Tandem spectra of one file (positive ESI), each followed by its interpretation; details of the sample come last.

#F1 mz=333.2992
strong (>30%): 57.071 [C4H9+] 89.060 71.086 [C5H11+] 151.096 [C6H15O4+ (loss of C13H26)] 85.102 [C6H13+]
medium (5-30%): 133.086 91.055 [C7H7+] 95.086 [C7H11+] 81.070 [C6H9+] 69.070 [C5H9+] 67.055 [C5H7+] 107.070 [C4H11O3+]
weak (<5%): 83.086 [C6H11+] 109.101 [C8H13+]
Annotation?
Tentatively 2-[2-(2-tridecoxyethoxy)ethoxy]ethanol, CCCCCCCCCCCCCOCCOCCOCCO or a related isomer (C19H40O4, [M+H]+). Class: Organooxygen compounds. Confidence 0.63. RT = 3.2 min.
Ranked candidates for C19H40O4 [M+H]+: 2-[2-(2-tridecoxyethoxy)ethoxy]ethanol, CCCCCCCCCCCCCOCCOCCOCCO 63% | 2-[2-[2-(11-methyldodecoxy)ethoxy]ethoxy]ethanol, CC(C)CCCCCCCCCCOCCOCCOCCO 4% | not listed 33%

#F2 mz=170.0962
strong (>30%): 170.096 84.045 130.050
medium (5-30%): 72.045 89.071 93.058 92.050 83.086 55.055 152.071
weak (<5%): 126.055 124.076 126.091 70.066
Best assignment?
Ion formula C12H12N+; adduct and structure open. RT = 3.4 min

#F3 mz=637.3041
strong (>30%): 581.242 [C29H43O8P2+ (loss of C4H8)] 337.023 83.050 [C5H7O+] 57.071 [C4H9+] 147.117 [C11H15+] 637.304 [precursor] 582.245
medium (5-30%): 393.085 525.180 [C25H35O8P2+ (loss of C8H16)] 91.055 [C7H7+] 239.046 141.070 [C11H9+] 469.116 175.015 [C6H8O4P+]
Best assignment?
Best ion formula, uncertain: C33H51O8P2+. Confidence 0.66. RT = 3.3 min

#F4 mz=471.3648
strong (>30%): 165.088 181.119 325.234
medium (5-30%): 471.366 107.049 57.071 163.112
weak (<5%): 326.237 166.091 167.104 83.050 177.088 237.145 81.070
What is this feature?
Low-mass fragments fit 107.049 C7H7O+, 57.071 C4H9+. No formula scored well. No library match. RT = 3.3 min

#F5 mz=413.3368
strong (>30%): 210.112 [C11H16NO3+] 136.112 [C9H14N+] 228.123 [C11H18NO4+ (loss of C12H27N)] 266.174 182.117 [C10H16NO2+] 172.060 [C7H10NO4+] 102.055 [C4H8NO2+] 57.071 [C4H9+]
medium (5-30%): 71.086 [C5H11+] 150.091 [C9H12NO+] 284.185 95.086 [C7H11+] 164.107 [C10H14NO+] 184.073 [C9H12O4+•]
Which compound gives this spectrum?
Best ion formula, uncertain: C23H45N2O4+. Confidence 0.78. RT = 3.4 min

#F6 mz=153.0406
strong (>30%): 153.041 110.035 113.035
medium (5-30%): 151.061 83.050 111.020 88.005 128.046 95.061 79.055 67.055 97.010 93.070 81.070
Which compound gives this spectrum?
Best ion formula, uncertain: C5H5N4O2+. RT = 3.4 min

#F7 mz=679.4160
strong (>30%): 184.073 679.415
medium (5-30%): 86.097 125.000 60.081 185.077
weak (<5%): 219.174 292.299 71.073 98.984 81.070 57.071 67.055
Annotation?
Low-mass fragments fit 86.097 C5H12N+, 60.081 C3H10N+. No formula scored well. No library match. RT = 3.3 min

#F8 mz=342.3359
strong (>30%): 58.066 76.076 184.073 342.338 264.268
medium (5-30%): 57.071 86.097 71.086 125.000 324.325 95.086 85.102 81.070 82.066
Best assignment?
Low-mass fragments fit 95.086 C7H11+, 86.097 C5H12N+, 85.102 C6H13+, 82.066 C5H8N+, 81.070 C6H9+, 76.076 C3H10NO+, 71.086 C5H11+, 58.066 C3H8N+, 57.071 C4H9+. No formula scored well. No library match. RT = 3.3 min

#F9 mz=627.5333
strong (>30%): 341.304 91.055 [C7H7+] 57.071 [C4H9+] 67.055 [C5H7+] 81.070 [C6H9+] 95.086 [C7H11+] 627.533 [precursor] 71.086 [C5H11+] 79.055 [C6H7+] 105.070 [C8H9+] 93.070 [C7H9+]
medium (5-30%): 119.086 [C9H11+] 69.070 [C5H9+] 55.055 [C4H7+]
Which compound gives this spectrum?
Best ion formula, uncertain: C41H71O4+. Confidence 0.51. RT = 3.3 min

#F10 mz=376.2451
strong (>30%): 376.245 [precursor] 89.060
medium (5-30%): 57.071 [C4H9+] 71.086 [C5H11+] 195.122 133.086 143.085 [C11H11+] 85.102 [C6H13+]
weak (<5%): 264.120 [C12H19NNaO4+ (loss of C8H16)] 69.070 [C5H9+] 177.111 374.301 107.070 [C4H11O3+] 189.091 [C12H13O2+ (loss of C8H22NNaO2)]
What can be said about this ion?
Best ion formula, uncertain: C20H35NNaO4+. Confidence 0.72. RT = 3.2 min

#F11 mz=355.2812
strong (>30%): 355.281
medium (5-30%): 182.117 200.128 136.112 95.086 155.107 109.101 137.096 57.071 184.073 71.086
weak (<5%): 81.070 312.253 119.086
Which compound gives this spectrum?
Low-mass fragments fit 136.112 C9H14N+, 119.086 C9H11+, 109.101 C8H13+, 95.086 C7H11+, 81.070 C6H9+, 71.086 C5H11+, 57.071 C4H9+. No formula scored well. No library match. RT = 3.2 min

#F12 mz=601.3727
strong (>30%): 163.112 [C11H15O+] 107.049 [C7H7O+] 267.122 323.184
medium (5-30%): 57.071 [C4H9+] 415.175 [C23H27O7+ (loss of C12H26O)] 67.055 [C5H7+] 95.086 [C7H11+] 341.304 83.050 [C5H7O+] 81.070 [C6H9+] 149.060 [C9H9O2+] 55.055 [C4H7+] 91.055 [C7H7+]
Annotation?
Best ion formula, uncertain: C35H53O8+. Confidence 0.63. RT = 3.3 min.
Ranked candidates for C35H52O8 [M+H]+: CC(C)(C)c1cc(CCC(=O)OCC(CO)(CO)COC(=O)CCc2cc(C(C)(C)C)c(O)c(C(C)(C)C)c2)ccc1O (in silico) 16% | not listed 84%

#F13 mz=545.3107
strong (>30%): 163.111 [C11H15O+] 107.049 [C7H7O+ hydroxybenzyl] 267.122 323.184
medium (5-30%): 83.050 [C5H7O+] 415.174 [C23H27O7+ (loss of C8H18O)] 149.059 [C9H9O2+] 147.080 [C10H11O+] 164.115 527.300 [C31H43O7+ (loss of H2O)] 71.050 [C4H7O+] 471.237 [C27H35O7+ (loss of C4H10O)] 268.125 101.060 [C5H9O2+]
Best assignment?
[M+H]+ of C31H44O8, probably CC(C)(C)c1cc(CCC(=O)OCC(CO)(CO)COC(=O)CCc2ccc(O)c(C(C)(C)C)c2)ccc1O. Class: Benzene and substituted derivatives. Confidence 0.72. RT = 3.3 min.
Ranked candidates for C31H44O8 [M+H]+: CC(C)(C)c1cc(CCC(=O)OCC(CO)(CO)COC(=O)CCc2ccc(O)c(C(C)(C)C)c2)ccc1O 72% | not listed 28%

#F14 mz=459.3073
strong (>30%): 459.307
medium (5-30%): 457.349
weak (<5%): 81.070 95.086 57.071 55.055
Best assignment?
Best ion formula, uncertain: C26H44NaO5+. This ion alone may not settle the call. RT = 3.3 min

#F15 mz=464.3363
strong (>30%): 464.336 [precursor] 250.143 [C14H20NO3+] 149.096 [C10H13O+]
medium (5-30%): 191.107 [C12H15O2+] 190.122 [C12H16NO+] 57.071 [C4H9+] 71.086 [C5H11+] 306.206 [C18H28NO3+ (loss of C9H18O2)] 232.133 [C14H18NO2+] 163.112 [C11H15O+] 278.138 [C15H20NO4+ (loss of C12H26O)] 121.101 [C9H13+] 145.101 [C11H13+] 148.112 [C10H14N+]
What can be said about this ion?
Best ion formula, uncertain: C27H46NO5+. Confidence 0.81. RT = 3.4 min

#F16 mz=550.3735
strong (>30%): 378.227 [C21H32NO5+ (loss of C10H20O2)] 276.159 [C16H22NO3+] 550.374 [precursor] 322.164 [C17H24NO5+] 57.071 [C4H9+] 217.122 [C14H17O2+] 71.086 [C5H11+]
medium (5-30%): 258.148 189.127 [C13H17O+] 490.352 [C29H48NO5+ (loss of C2H4O2)] 216.138 [C14H18NO+] 379.230 308.148 304.153
Which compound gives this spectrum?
Best ion formula, uncertain: C31H52NO7+. Confidence 0.76. RT = 3.4 min

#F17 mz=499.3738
strong (>30%): 254.138 [C13H20NO4+] 236.128 310.201 190.122 [C12H16NO+]
medium (5-30%): 163.111 [C11H15O+] 208.133 [C12H18NO2+] 107.049 [C7H7O+] 181.122 [C11H17O2+] 162.127 [C11H16N+] 121.101 [C9H13+] 255.141 237.131 145.101 [C11H13+] 57.070 [C4H9+]
Identity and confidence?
Best ion formula, uncertain: C27H51N2O6+. Confidence 0.61. RT = 3.4 min

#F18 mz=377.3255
strong (>30%): 89.060 57.071 [C4H9+] 71.086 [C5H11+] 195.122 [C8H19O5+ (loss of C13H26)] 133.086 85.102 [C6H13+]
medium (5-30%): 377.322 177.112 95.086 [C7H11+] 264.120 69.070 [C5H9+] 187.096 316.224 136.112
Which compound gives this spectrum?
Tentatively 2-[2-[2-(2-tridecoxyethoxy)ethoxy]ethoxy]ethanol, CCCCCCCCCCCCCOCCOCCOCCOCCO or a related isomer (C21H44O5, [M+H]+). Class: Organooxygen compounds. Confidence 0.56. RT = 3.2 min.
Ranked candidates for C21H44O5 [M+H]+: 2-[2-[2-(2-tridecoxyethoxy)ethoxy]ethoxy]ethanol, CCCCCCCCCCCCCOCCOCCOCCOCCO 56% | not listed 44%

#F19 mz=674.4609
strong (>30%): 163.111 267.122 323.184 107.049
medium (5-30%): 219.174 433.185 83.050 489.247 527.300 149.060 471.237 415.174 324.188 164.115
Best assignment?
[M+NH4]+ of C39H60O8, probably CC(C)(C)c1cc(CCC(=O)OCC(CO)(CO)COC(=O)CCc2cc(C(C)(C)C)c(O)c(C(C)(C)C)c2)cc(C(C)(C)C)c1O. RT = 3.3 min

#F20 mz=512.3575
strong (>30%): 238.143 [C13H20NO3+] 438.284 [C24H40NO6+ (loss of C4H10O)] 382.221 200.128 [C10H18NO3+] 99.044 [C5H7O2+] 84.045 [C4H6NO+] 127.039 [C6H7O3+] 182.081 [C9H12NO3+] 57.071 [C4H9+]
medium (5-30%): 144.065 [C6H10NO3+] 71.086 [C5H11+] 340.211 326.159 154.086 [C8H12NO2+]
Identity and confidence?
Best ion formula, uncertain: C28H50NO7+. Confidence 0.64. RT = 3.3 min

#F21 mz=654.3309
strong (>30%): 57.071 [C4H9+] 637.304 [C33H51O8P2+ (loss of NH3)] 337.023 83.050 [C5H7O+] 581.242 [C29H43O8P2+ (loss of C4H11N)] 147.117 [C11H15+] 184.073 [C5H15NO4P+] 393.085 91.055 [C7H7+] 81.070 [C6H9+] 638.308 525.179 [C25H35O8P2+ (loss of C8H19N)]
medium (5-30%): 95.086 [C7H11+] 67.055 [C5H7+]
Best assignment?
Best ion formula, uncertain: C33H54NO8P2+. Confidence 0.78. RT = 3.3 min

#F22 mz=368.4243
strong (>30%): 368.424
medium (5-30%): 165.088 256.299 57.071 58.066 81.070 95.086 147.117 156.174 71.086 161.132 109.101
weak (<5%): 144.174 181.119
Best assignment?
Best ion formula, uncertain: C25H54N+. A better scan would help confirm this. RT = 3.2 min

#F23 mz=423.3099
strong (>30%): 209.117 [C12H17O3+] 237.112 [C13H17O4+ (loss of C12H26O)]
medium (5-30%): 57.071 [C4H9+] 293.174 255.122 153.054 [C8H9O3+] 111.044 [C6H7O2+] 71.086 [C5H11+] 191.107 [C12H15O2+] 210.120 238.115 155.010 367.247 [C21H35O5+ (loss of C4H8)] 125.060 [C7H9O2+]
Identity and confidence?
Ion C25H43O5+, likely [M+H]+ of C25H42O5; structure open. Confidence 0.84. RT = 3.4 min

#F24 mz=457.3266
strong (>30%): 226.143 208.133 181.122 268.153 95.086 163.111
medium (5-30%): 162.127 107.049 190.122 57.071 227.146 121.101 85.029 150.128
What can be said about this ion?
Low-mass fragments fit 150.128 C10H16N+, 121.101 C9H13+, 107.049 C7H7O+, 95.086 C7H11+, 85.029 C4H5O2+, 57.071 C4H9+. Ranked ion formulas (unconfirmed): C24H45N2O6+ 0.43. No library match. RT = 3.2 min

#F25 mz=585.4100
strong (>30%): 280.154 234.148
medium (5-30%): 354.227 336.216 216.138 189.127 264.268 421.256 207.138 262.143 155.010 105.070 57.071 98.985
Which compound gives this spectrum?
Low-mass fragments fit 105.070 C8H9+, 57.071 C4H9+. No formula scored well. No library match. RT = 3.4 min

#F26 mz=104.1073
strong (>30%): 104.107 [precursor] 58.066 [C3H8N+ (loss of C2H6O)]
medium (5-30%): 60.081 [C3H10N+ (loss of C2H4O)] 60.045 [C2H6NO+ (loss of C3H8)] 85.029
weak (<5%): 87.044 86.060 102.055 86.032 56.050 [C3H6N+ (loss of C2H8O)] 79.055 102.128 102.091 95.049
Identity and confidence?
Best ion formula, uncertain: C5H14NO+. Confidence 0.83. RT = 3.4 min

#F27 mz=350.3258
strong (>30%): 151.096 [C6H15O4+ (loss of C13H29N)] 57.071 [C4H9+] 89.060 71.086 [C5H11+] 333.299 85.102 [C6H13+]
medium (5-30%): 81.070 [C6H9+] 335.293 95.086 [C7H11+] 67.055 [C5H7+] 133.086 184.073 69.070 [C5H9+] 109.101 [C8H13+]
What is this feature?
Tentatively 2-[2-(2-tridecoxyethoxy)ethoxy]ethanol, CCCCCCCCCCCCCOCCOCCOCCO or a related isomer (C19H40O4, [M+NH4]+). Class: Organooxygen compounds. Confidence 0.54. RT = 3.2 min.
Ranked candidates for C19H40O4 [M+NH4]+: 2-[2-(2-tridecoxyethoxy)ethoxy]ethanol, CCCCCCCCCCCCCOCCOCCOCCO 54% | 2-[2-[2-(11-methyldodecoxy)ethoxy]ethoxy]ethanol, CC(C)CCCCCCCCCCOCCOCCOCCO 7% | not listed 39%

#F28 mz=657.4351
strong (>30%): 163.111 [C11H15O+] 107.049 [C7H7O+ hydroxybenzyl] 267.122 323.185
medium (5-30%): 415.173 83.050 [C5H7O+] 433.185 [C23H29O8+] 219.174 [C15H23O+] 149.059 [C9H9O2+] 471.237 [C27H35O7+ (loss of C12H26O)] 527.300 [C31H43O7+ (loss of C8H18O)] 147.080 [C10H11O+] 268.126 324.188
Best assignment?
[M+H]+ of C39H60O8, probably CC(C)(C)c1cc(CCC(=O)OCC(CO)(CO)COC(=O)CCc2cc(C(C)(C)C)c(O)c(C(C)(C)C)c2)cc(C(C)(C)C)c1O. Class: Benzene and substituted derivatives. Confidence 0.71. RT = 3.3 min.
Ranked candidates for C39H60O8 [M+H]+: CC(C)(C)c1cc(CCC(=O)OCC(CO)(CO)COC(=O)CCc2cc(C(C)(C)C)c(O)c(C(C)(C)C)c2)cc(C(C)(C)C)c1O 71% | not listed 29%

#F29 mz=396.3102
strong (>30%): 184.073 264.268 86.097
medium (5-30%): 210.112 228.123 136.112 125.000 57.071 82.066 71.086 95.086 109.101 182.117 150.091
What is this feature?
Losses from the precursor: C5H8O4 to 264.268. Low-mass fragments fit 136.112 C9H14N+, 109.101 C8H13+, 95.086 C7H11+, 86.097 C5H12N+, 82.066 C5H8N+, 71.086 C5H11+, 57.071 C4H9+. No formula scored well. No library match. RT = 3.4 min

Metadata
Instrument: Q Exactive Plus
Run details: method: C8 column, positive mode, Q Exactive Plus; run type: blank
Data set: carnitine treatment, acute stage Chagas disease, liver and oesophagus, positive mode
